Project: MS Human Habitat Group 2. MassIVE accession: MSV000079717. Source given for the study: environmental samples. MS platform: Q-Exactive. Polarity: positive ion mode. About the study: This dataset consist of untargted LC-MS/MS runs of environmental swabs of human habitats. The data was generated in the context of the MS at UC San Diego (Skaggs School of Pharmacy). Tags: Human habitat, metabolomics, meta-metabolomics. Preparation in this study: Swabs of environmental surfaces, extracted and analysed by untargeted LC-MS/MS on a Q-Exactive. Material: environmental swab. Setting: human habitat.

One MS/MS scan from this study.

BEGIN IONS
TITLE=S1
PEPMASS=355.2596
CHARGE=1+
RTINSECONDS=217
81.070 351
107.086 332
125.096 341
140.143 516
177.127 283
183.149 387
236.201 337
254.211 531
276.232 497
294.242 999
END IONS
Ranked ion formulas (unconfirmed): C19H35N2O4+, score 0.51. Top candidate: [M+H]+ of C19H34N2O4. Under C19H35N2O4+: main product ions: 294.242 C18H32NO2+, 276.232 C18H30NO+, 254.211 C15H28NO2+, 236.201 C15H26NO+, 183.149 C10H19N2O+, 177.127 C12H17O+, 140.143 C9H18N+, 107.086 C8H11+, 81.070 C6H9+. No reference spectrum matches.
